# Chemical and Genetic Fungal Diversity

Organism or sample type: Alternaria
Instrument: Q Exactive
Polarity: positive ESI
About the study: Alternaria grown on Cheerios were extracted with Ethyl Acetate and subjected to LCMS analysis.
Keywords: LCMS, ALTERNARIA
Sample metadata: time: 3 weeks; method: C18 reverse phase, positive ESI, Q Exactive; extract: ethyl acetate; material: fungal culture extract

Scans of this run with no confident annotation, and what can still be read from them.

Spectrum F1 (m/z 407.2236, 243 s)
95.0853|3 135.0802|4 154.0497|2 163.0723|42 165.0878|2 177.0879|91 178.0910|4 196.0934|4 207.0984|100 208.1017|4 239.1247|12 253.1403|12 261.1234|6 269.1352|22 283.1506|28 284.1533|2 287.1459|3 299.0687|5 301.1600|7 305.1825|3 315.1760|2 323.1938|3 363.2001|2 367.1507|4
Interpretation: C15H31N6O7+; most likely C15H30N6O7 as [M+H]+. No structure assigned.
Peak assignments: 135.0802 C9H11O+; 163.0723 C6H7N6+; 177.0879 C7H9N6+; 207.0984 C8H11N6O+
Chance of each structure for C15H30N6O7 [M+H]+: 49% COCOCN(COC)c1nc(N(CO)COC)nc(N(COC)COC)n1; 51% none of these

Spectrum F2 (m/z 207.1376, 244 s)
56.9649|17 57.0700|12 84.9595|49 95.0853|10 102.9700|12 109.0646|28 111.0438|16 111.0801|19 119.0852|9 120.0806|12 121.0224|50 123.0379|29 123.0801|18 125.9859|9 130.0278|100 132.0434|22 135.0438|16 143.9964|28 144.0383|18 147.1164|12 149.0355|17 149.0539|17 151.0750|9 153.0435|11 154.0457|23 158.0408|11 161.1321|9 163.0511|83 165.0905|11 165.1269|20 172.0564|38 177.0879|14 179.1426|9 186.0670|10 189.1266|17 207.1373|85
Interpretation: Losses from the precursor: H2O to 189.1266, C2H2O to 165.1269, C3H6 to 165.0905, C2H4O2 to 147.1164. Low-mass fragments fit 165.1269 C11H17O+, 161.1321 C12H17+, 151.0750 C9H11O2+, 147.1164 C11H15+, 123.0801 C8H11O+, 119.0852 C9H11+, 111.0801 C7H11O+, 111.0438 C6H7O2+, 109.0646 C7H9O+, 95.0853 C7H11+, 57.0700 C4H9+.

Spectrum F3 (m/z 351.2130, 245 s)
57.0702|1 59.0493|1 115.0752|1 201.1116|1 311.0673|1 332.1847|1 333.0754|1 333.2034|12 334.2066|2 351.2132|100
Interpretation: Best ion formula, uncertain: C18H32NaO5+.
Peak assignments: 57.0702 C4H9+; 59.0493 C3H7O+; 115.0752 C6H11O2+; 201.1116 C10H17O4+; 333.2034 C18H30NaO4+ (H2O lost); 351.2132 C18H32NaO5+ (precursor)

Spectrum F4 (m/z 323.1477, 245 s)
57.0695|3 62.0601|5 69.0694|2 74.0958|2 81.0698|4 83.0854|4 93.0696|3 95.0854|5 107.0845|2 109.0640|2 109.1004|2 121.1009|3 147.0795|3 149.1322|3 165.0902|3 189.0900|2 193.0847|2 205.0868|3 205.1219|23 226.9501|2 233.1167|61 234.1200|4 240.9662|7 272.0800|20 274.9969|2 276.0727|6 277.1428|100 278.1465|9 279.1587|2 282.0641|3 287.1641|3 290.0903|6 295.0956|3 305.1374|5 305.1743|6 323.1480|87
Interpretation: C17H23O6+; most likely C17H22O6 as [M+H]+. No structure assigned.
Peak assignments: 95.0854 C7H11+; 205.1219 C13H17O2+; 233.1167 C14H17O3+ (C3H6O3 lost); 277.1428 C16H21O4+ (CH2O2 lost); 305.1374 C17H21O5+ (H2O lost); 323.1480 C17H23O6+ (precursor)
Chance of each structure for C17H22O6 [M+H]+: 15% COc1ccc(C2(C(=O)O)CCC3(CC2)OCCO3)cc1OC; 85% none of these

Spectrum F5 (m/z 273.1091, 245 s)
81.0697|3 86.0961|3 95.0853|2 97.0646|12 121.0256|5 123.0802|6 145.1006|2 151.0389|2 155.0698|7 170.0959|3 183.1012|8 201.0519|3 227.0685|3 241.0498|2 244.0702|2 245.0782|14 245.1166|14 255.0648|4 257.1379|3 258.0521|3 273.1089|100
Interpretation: Losses from the precursor: C2H4 to 245.0782, C2H6O to 227.0685. Low-mass fragments fit 170.0959 C12H12N+, 155.0698 C8H11O3+, 145.1006 C11H13+, 123.0802 C8H11O+, 97.0646 C6H9O+, 95.0853 C7H11+, 86.0961 C5H12N+, 81.0697 C6H9+. Often a marker: 86.0961 (leucine or isoleucine immonium); isomers are possible.

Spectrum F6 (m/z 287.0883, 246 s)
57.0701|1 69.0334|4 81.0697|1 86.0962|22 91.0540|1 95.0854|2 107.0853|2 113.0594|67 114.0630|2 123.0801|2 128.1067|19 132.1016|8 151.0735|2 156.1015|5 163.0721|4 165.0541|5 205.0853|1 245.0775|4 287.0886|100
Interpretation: Low-mass fragments fit 156.1015 C8H14NO2+, 132.1016 C6H14NO2+, 128.1067 C7H14NO+, 113.0594 C6H9O2+, 86.0962 C5H12N+, 69.0334 C4H5O+. Often a marker: 86.0962 (leucine or isoleucine immonium); isomers are possible.

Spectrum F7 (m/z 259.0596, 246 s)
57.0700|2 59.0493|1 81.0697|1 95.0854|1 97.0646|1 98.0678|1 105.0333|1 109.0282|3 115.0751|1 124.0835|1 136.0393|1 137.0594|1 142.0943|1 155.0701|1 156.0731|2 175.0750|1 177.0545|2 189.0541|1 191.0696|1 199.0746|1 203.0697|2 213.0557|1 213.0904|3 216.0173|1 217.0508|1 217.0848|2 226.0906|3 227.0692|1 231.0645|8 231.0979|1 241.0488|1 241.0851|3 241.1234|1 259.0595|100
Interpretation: Composition C14H11O5+; not identified further.

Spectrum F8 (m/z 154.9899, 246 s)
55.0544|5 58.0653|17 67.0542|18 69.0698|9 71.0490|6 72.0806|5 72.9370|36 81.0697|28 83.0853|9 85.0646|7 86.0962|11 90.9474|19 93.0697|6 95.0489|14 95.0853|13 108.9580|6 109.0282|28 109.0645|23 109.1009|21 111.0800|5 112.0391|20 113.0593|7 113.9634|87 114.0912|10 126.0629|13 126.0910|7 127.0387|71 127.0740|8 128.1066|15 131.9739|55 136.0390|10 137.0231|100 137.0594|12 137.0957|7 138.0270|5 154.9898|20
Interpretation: Likely iron adduct ion: FeC4H7N2O+.

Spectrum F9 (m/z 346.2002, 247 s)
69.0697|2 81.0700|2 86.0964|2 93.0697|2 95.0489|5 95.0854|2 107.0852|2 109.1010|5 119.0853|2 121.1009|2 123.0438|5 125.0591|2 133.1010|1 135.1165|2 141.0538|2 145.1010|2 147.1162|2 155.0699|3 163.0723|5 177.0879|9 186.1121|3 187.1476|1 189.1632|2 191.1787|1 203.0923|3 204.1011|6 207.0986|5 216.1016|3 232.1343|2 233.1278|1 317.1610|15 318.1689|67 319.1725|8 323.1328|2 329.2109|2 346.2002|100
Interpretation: Losses from the precursor: C2H4 to 318.1689. Candidate ion formulas, none certain: C20H28NO4+ 0.52. Assuming C20H28NO4+: main product ions: 318.1689 C18H24NO4+, 216.1016 C13H14NO2+, 204.1011 C12H14NO2+, 186.1121 C9H16NO3+, 155.0699 C8H11O3+, 123.0438 C7H7O2+, 109.1010 C8H13+, 95.0489 C6H7O+.

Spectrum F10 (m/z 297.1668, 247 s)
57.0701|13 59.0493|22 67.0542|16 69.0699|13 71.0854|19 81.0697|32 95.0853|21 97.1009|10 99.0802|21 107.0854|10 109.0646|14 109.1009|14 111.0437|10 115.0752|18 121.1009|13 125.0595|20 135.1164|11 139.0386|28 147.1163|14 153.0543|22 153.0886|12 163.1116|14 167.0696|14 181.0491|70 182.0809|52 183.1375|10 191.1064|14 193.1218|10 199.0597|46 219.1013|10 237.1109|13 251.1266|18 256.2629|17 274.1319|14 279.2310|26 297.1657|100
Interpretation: Best ion formula, uncertain: C14H26NaO5+. A better scan would help confirm this.
Peak assignments: 57.0701 C4H9+; 59.0493 C3H7O+; 67.0542 C5H7+; 69.0699 C5H9+; 71.0854 C5H11+; 81.0697 C6H9+; 95.0853 C7H11+; 97.1009 C7H13+; 99.0802 C6H11O+; 107.0854 C8H11+; 109.0646 C7H9O+; 109.1009 C8H13+; 111.0437 C6H7O2+; 115.0752 C6H11O2+; 121.1009 C9H13+; 125.0595 C7H9O2+; 135.1164 C10H15+; 139.0386 C7H7O3+; 147.1163 C11H15+; 153.0543 C8H9O3+; 153.0886 C7H14NaO2+; 163.1116 C11H15O+; 183.1375 C11H19O2+; 191.1064 C12H15O2+; 193.1218 C12H17O2+; 297.1657 C14H26NaO5+ (precursor)

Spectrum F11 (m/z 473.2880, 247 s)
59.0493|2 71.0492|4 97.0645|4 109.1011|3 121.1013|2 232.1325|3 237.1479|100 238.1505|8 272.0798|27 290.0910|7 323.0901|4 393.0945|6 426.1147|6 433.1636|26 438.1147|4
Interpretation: Composition C28H41O6+; not identified further. A better scan would help confirm this.
Peak assignments: 71.0492 C4H7O+; 237.1479 C14H21O3+

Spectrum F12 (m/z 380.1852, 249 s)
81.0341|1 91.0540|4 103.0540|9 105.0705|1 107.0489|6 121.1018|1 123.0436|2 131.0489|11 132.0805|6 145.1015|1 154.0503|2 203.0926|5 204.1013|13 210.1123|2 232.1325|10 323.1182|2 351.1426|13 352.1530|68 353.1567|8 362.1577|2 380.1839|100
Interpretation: Losses from the precursor: C2H4 to 352.1530. Low-mass fragments fit 132.0805 C9H10N+, 107.0489 C7H7O+, 103.0540 C8H7+, 91.0540 C7H7+. Candidate ion formulas, none certain: C23H26NO4+ 0.47.

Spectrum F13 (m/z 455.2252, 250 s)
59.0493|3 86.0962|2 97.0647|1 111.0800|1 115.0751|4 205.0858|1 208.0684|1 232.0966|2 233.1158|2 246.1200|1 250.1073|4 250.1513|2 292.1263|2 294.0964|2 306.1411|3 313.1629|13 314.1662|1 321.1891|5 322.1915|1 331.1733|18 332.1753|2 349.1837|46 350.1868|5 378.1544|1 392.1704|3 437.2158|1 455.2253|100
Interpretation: Tentatively CC(C)CC1NC(=O)C(C)N(C)C(=O)CNC(=O)C(C(O)c2ccccc2)N(C)C1=O or a related isomer (C22H32N4O5, [M+Na]+).
Peak assignments: 59.0493 C3H7O+; 115.0751 C6H11O2+; 232.0966 C13H14NO3+; 233.1158 C14H17O3+; 250.1073 C13H16NO4+; 306.1411 C13H21N3NaO4+; 313.1629 C15H22N4NaO2+; 321.1891 C14H26N4NaO3+; 331.1733 C15H24N4NaO3+; 349.1837 C15H26N4NaO4+; 455.2253 C22H32N4NaO5+ (precursor)
Chance of each structure for C22H32N4O5 [M+Na]+: 50% CC(C)CC1NC(=O)C(C)N(C)C(=O)CNC(=O)C(C(O)c2ccccc2)N(C)C1=O; 50% none of these

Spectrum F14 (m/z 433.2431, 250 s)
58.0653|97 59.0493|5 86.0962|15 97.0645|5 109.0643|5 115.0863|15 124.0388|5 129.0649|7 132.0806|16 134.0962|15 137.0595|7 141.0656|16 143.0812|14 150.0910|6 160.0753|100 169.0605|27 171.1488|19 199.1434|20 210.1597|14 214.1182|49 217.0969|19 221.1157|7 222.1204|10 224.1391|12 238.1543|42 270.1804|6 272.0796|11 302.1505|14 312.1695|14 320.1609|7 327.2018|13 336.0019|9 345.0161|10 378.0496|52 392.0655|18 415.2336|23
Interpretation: Tentatively CC(C)CC1NC(=O)C(C)N(C)C(=O)CNC(=O)C(C(O)c2ccccc2)N(C)C1=O or a related isomer (C22H32N4O5, [M+H]+). Likely class: Carboxylic acids and derivatives.
Peak assignments: 58.0653 C3H8N+; 59.0493 C3H7O+; 86.0962 C5H12N+; 97.0645 C6H9O+; 109.0643 C7H9O+; 115.0863 C5H11N2O+; 124.0388 C6H6NO2+; 129.0649 C5H9N2O2+; 132.0806 C9H10N+; 134.0962 C9H12N+; 137.0595 C8H9O2+; 141.0656 C6H9N2O2+; 143.0812 C6H11N2O2+; 150.0910 C9H12NO+; 160.0753 C10H10NO+; 169.0605 C7H9N2O3+; 171.1488 C9H19N2O+; 199.1434 C10H19N2O2+; 210.1597 C11H20N3O+; 214.1182 C9H16N3O3+; 217.0969 C12H13N2O2+; 224.1391 C11H18N3O2+; 238.1543 C12H20N3O2+; 270.1804 C13H24N3O3+; 302.1505 C18H22O4+•; 312.1695 C18H22N3O2+; 327.2018 C15H27N4O4+; 415.2336 C22H31N4O4+ (H2O lost)
Chance of each structure for C22H32N4O5 [M+H]+: 63% CC(C)CC1NC(=O)C(C)N(C)C(=O)CNC(=O)C(C(O)c2ccccc2)N(C)C1=O; 37% none of these

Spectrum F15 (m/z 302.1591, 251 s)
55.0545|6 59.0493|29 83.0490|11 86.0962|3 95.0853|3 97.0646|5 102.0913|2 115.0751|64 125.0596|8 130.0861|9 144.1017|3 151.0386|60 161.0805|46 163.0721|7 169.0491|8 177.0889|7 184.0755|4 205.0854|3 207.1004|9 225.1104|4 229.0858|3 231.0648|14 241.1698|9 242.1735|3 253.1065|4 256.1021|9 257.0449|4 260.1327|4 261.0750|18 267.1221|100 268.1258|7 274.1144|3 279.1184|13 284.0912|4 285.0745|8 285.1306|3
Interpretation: C14H24NO6+; most likely C14H20O6 as [M+NH4]+. No structure assigned.
Peak assignments: 55.0545 C4H7+; 59.0493 C3H7O+; 83.0490 C5H7O+; 97.0646 C6H9O+; 115.0751 C6H11O2+; 125.0596 C7H9O2+; 151.0386 C8H7O3+; 161.0805 C7H13O4+; 169.0491 C8H9O4+; 184.0755 C12H10NO+; 207.1004 C12H15O3+ (C2H9NO3 lost); 267.1221 C14H19O5+ (H2O + NH3 lost)

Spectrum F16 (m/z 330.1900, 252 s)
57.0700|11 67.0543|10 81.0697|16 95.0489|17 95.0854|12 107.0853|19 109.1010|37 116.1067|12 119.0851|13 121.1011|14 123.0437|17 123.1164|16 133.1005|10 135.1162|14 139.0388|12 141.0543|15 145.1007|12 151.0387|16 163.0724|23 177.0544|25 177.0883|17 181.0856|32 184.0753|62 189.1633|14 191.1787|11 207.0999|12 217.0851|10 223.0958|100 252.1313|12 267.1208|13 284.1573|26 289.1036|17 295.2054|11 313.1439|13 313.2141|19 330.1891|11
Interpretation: Low-mass fragments fit 145.1007 C11H13+, 141.0543 C7H9O3+, 139.0388 C7H7O3+, 135.1162 C10H15+, 133.1005 C10H13+, 123.1164 C9H15+, 123.0437 C7H7O2+, 121.1011 C9H13+, 119.0851 C9H11+, 116.1067 C6H14NO+, 109.1010 C8H13+, 107.0853 C8H11+, 95.0854 C7H11+, 95.0489 C6H7O+, 81.0697 C6H9+, 67.0543 C5H7+, 57.0700 C4H9+. Candidate ion formulas, none certain: C16H28NO6+ 0.11.
